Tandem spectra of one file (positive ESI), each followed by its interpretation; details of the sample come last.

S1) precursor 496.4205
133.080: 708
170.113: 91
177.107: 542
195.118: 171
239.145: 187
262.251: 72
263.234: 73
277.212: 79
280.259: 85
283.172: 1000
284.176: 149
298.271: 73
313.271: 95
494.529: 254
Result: Tentative composition C26H58NO7+. Some main peaks are unassigned, so the spectrum may be mixed. Elutes at 677 s.

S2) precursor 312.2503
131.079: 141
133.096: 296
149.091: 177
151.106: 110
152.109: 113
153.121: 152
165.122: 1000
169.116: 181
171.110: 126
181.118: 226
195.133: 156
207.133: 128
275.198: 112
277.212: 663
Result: Tentative composition C18H34NO3+. This scan alone may not settle the call. Some main peaks are unassigned, so the spectrum may be mixed. Elutes at 459 s.

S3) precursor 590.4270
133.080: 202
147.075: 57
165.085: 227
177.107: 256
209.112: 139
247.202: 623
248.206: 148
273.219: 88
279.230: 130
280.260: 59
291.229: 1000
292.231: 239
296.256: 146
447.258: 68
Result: Composition C31H60NO9+; not identified further. This scan alone may not settle the call. Some main peaks are unassigned, so the spectrum may be mixed. Elutes at 600 s.

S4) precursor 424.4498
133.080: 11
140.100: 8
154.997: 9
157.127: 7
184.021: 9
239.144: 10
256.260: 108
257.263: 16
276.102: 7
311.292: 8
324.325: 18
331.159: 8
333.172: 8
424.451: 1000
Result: Tentative composition C28H58NO+. Elutes at 640 s.

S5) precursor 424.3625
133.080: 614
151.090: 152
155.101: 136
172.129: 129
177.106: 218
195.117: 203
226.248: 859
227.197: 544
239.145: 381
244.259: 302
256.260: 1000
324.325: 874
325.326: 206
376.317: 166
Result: Tentative composition C22H50NO6+. Elutes at 619 s.

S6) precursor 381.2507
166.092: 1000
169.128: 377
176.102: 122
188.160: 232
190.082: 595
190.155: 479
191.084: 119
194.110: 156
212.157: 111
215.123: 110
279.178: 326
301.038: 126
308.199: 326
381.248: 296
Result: Tentative composition C24H33N2O2+. This scan alone may not settle the call. Some main peaks are unassigned, so the spectrum may be mixed. Elutes at 372 s.

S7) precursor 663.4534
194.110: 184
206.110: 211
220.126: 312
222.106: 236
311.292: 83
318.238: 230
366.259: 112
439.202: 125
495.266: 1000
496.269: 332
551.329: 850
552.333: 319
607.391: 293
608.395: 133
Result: Likely Tris(2,4-di-tert-butylphenyl)phosphate, CC(C)(C)c1ccc(OP(=O)(Oc2ccc(C(C)(C)C)cc2C(C)(C)C)Oc2ccc(C(C)(C)C)cc2C(C)(C)C)c(C(C)(C)C)c1 (C42H63O4P, [M+H]+). Likely class: Organic phosphoric acids and derivatives. Elutes at 697 s.
Structure candidates for C42H63O4P [M+H]+, most likely first: Tris(2,4-di-tert-butylphenyl)phosphate, CC(C)(C)c1ccc(OP(=O)(Oc2ccc(C(C)(C)C)cc2C(C)(C)C)Oc2ccc(C(C)(C)C)cc2C(C)(C)C)c(C(C)(C)C)c1 (78%); other (22%)
Assigned peaks: 607.391 C38H56O4P+ loss of C4H8; 551.329 C34H48O4P+; 495.266 C30H40O4P+; 439.202 C26H32O4P+

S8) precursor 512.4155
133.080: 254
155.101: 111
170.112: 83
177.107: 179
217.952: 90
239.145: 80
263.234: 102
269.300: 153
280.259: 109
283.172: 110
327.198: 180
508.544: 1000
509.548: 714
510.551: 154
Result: Tentative composition C26H58NO8+. This scan alone may not settle the call. Some main peaks are unassigned, so the spectrum may be mixed. Elutes at 617 s.

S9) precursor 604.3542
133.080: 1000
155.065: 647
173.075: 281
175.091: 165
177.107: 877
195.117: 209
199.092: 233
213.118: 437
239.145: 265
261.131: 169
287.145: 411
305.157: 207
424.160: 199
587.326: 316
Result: Tentative composition C26H54NO14+. This scan alone may not settle the call. Some main peaks are unassigned, so the spectrum may be mixed. Elutes at 285 s.

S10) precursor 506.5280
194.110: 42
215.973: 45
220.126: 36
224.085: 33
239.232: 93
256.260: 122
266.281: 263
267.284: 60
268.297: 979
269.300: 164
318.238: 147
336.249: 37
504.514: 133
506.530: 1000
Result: Tentative composition C34H68NO+. Elutes at 575 s.
Structure candidates for C34H67NO [M+H]+, most likely first: N-[(Z)-octadec-9-enyl]hexadecanamide, CCCCCCCCC=CCCCCCCCCNC(=O)CCCCCCCCCCCCCCC (33%); other (67%)
Assigned peaks: 506.530 C34H68NO+ precursor; 268.297 C18H38N+

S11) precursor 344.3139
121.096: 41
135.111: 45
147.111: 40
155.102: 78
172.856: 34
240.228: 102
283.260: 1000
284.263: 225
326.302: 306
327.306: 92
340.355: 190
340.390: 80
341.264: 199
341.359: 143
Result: Tentative composition C20H42NO3+. Elutes at 628 s.
Structure candidates for C20H41NO3 [M+H]+, most likely first: N,N-bis(2-hydroxyethyl)hexadecanamide, CCCCCCCCCCCCCCCC(=O)N(CCO)CCO (13%); other (87%)
Assigned peaks: 326.302 C20H40NO2+ loss of H2O; 283.260 C18H35O2+ loss of C2H7NO

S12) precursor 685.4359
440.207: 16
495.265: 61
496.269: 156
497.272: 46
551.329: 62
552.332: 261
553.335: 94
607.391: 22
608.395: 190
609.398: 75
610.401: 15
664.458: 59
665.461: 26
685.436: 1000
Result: C42H63NaO4P+; most likely C42H63O4P as [M+Na]+. No structure assigned. Elutes at 711 s.
Structure candidates for C42H63O4P [M+Na]+, most likely first: Tris(2,4-di-tert-butylphenyl)phosphate, CC(C)(C)c1ccc(OP(=O)(Oc2ccc(C(C)(C)C)cc2C(C)(C)C)Oc2ccc(C(C)(C)C)cc2C(C)(C)C)c(C(C)(C)C)c1 (30%); other (70%)

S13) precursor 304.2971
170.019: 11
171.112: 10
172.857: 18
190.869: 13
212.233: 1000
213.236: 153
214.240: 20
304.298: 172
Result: Tentative composition C21H38N+. This scan alone may not settle the call. Some main peaks are unassigned, so the spectrum may be mixed. Elutes at 493 s.

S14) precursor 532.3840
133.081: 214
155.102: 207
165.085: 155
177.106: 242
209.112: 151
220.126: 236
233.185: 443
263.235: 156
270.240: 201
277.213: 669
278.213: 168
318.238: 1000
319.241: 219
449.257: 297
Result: Composition C28H54NO8+; not identified further. This scan alone may not settle the call. Some main peaks are unassigned, so the spectrum may be mixed. Elutes at 569 s.

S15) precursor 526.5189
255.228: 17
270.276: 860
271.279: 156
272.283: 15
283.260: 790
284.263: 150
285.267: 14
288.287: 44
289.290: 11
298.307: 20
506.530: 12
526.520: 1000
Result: Tentative composition C33H68NO3+. This spectrum alone may not be enough to confirm it. Elutes at 683 s.
Assigned peaks: 526.520 C33H68NO3+ precursor; 288.287 C17H38NO2+; 283.260 C18H35O2+; 270.276 C17H36NO+

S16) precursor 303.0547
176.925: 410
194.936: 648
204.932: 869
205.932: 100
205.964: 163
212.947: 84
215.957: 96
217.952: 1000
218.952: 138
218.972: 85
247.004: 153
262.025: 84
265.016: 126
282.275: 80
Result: Reads as inorganic or metal-containing ion. Elutes at 396 s.

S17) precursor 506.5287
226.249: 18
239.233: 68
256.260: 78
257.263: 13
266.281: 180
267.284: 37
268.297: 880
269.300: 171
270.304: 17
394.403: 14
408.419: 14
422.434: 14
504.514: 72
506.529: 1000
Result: Tentative composition C34H68NO+. Some main peaks are unassigned, so the spectrum may be mixed. Elutes at 723 s.

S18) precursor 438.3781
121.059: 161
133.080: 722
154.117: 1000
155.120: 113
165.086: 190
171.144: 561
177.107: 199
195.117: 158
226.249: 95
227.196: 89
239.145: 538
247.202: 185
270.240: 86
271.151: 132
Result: Tentative composition C23H52NO6+. This scan alone may not settle the call. Some main peaks are unassigned, so the spectrum may be mixed. Elutes at 654 s.

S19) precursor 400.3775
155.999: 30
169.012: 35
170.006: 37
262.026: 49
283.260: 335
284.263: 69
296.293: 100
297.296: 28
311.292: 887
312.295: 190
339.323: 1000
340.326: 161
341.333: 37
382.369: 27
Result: Tentative composition C24H50NO3+. Elutes at 594 s.
Assigned peaks: 339.323 C22H43O2+ loss of C2H7NO; 311.292 C20H39O2+ loss of C4H11NO; 296.293 C19H38NO+; 283.260 C18H35O2+

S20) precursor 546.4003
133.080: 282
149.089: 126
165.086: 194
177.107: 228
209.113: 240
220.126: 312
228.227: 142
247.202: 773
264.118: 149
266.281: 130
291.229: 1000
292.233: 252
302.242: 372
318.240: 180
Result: Composition C29H56NO8+; not identified further. This scan alone may not settle the call. Elutes at 607 s.

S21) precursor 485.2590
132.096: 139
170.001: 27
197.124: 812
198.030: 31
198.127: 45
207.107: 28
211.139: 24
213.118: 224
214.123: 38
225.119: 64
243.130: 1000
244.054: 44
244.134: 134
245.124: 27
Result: Tentative composition C22H37N4O8+. This scan alone may not settle the call. Elutes at 197 s.
Assigned peaks: 244.054 C8H10N3O6+; 243.130 C6H19N4O6+; 225.119 C6H17N4O5+; 213.118 C5H17N4O5+; 197.124 C5H17N4O4+

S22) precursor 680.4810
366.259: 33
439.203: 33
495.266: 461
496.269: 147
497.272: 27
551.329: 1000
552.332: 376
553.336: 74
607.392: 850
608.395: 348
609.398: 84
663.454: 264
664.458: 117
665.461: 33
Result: Likely Tris(2,4-di-tert-butylphenyl)phosphate, CC(C)(C)c1ccc(OP(=O)(Oc2ccc(C(C)(C)C)cc2C(C)(C)C)Oc2ccc(C(C)(C)C)cc2C(C)(C)C)c(C(C)(C)C)c1 (C42H63O4P, [M+NH4]+). Likely class: Organic phosphoric acids and derivatives. Elutes at 715 s.
Structure candidates for C42H63O4P [M+NH4]+, most likely first: Tris(2,4-di-tert-butylphenyl)phosphate, CC(C)(C)c1ccc(OP(=O)(Oc2ccc(C(C)(C)C)cc2C(C)(C)C)Oc2ccc(C(C)(C)C)cc2C(C)(C)C)c(C(C)(C)C)c1 (80%); other (20%)
Assigned peaks: 663.454 C42H64O4P+ loss of NH3; 607.392 C38H56O4P+ loss of C4H11N; 551.329 C34H48O4P+; 495.266 C30H40O4P+

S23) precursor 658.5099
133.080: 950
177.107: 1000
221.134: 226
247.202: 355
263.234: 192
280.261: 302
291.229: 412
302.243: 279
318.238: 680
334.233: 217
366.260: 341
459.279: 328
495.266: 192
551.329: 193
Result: Tentative composition C33H72NO11+. This spectrum alone may not be enough to confirm it. Elutes at 637 s.
Assigned peaks: 459.279 C20H43O11+; 291.229 C19H31O2+; 280.261 C18H34NO+; 263.234 C18H31O+; 221.134 C17H17+

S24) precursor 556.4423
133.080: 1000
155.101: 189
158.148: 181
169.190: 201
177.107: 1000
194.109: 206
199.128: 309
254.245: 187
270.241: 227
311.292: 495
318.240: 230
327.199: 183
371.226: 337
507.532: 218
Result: Tentative composition C28H62NO9+. This scan alone may not settle the call. Some main peaks are unassigned, so the spectrum may be mixed. Elutes at 622 s.

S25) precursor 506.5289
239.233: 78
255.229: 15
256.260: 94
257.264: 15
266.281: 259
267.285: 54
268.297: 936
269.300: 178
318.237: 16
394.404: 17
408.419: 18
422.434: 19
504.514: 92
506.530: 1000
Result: Tentative composition C34H68NO+. Elutes at 655 s.
Structure candidates for C34H67NO [M+H]+, most likely first: N-[(Z)-octadec-9-enyl]hexadecanamide, CCCCCCCCC=CCCCCCCCCNC(=O)CCCCCCCCCCCCCCC (34%); other (66%)
Assigned peaks: 506.530 C34H68NO+ precursor; 268.297 C18H38N+; 266.281 C18H36N+

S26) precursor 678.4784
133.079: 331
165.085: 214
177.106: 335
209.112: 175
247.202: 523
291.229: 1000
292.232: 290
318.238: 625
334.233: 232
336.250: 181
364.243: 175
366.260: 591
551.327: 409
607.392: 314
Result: Tentative composition C35H68NO11+. Elutes at 596 s.
Assigned peaks: 291.229 C19H31O2+

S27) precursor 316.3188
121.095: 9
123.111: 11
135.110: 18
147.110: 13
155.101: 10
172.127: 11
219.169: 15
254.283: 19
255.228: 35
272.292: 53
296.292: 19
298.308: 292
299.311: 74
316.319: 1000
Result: Tentative composition C19H42NO2+. Elutes at 486 s.
Assigned peaks: 316.319 C19H42NO2+ precursor; 298.308 C19H40NO+ loss of H2O; 272.292 C17H38NO+ loss of C2H4O; 254.283 C17H36N+ loss of C2H6O2

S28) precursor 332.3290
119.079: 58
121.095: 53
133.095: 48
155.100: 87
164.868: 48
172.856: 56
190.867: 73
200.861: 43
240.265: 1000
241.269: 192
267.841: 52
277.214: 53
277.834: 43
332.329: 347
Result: Tentative composition C23H42N+. Some main peaks are unassigned, so the spectrum may be mixed. Elutes at 534 s.

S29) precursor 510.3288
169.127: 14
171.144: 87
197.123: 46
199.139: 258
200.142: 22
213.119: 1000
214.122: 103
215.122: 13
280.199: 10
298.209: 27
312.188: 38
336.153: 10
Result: Likely CC(C)C(N)C(=O)NC(C(=O)NC(C(=O)N1CCCC1C(=O)N1CCCC1C(=O)O)C(C)C)C(C)C or a close isomer (C25H43N5O6, [M+H]+). Elutes at 138 s.
Structure candidates for C25H43N5O6 [M+H]+, most likely first: CC(C)C(N)C(=O)NC(C(=O)NC(C(=O)N1CCCC1C(=O)N1CCCC1C(=O)O)C(C)C)C(C)C (75%); other (25%)
Assigned peaks: 213.119 C5H17N4O5+; 197.123 C5H17N4O4+

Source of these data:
Organism or sample type: Aspergillus niger
Acquired on: impact II
Study design: Aspergillus niger ATCC 1015 was grown in three different media (YPD, AF6 and EG:JM) to compare its metabolite profiles.
Medium: EG:JM
Strain: ATCC 1015
Data set: Aspergillus niger ATCC 1015 in different media
Repository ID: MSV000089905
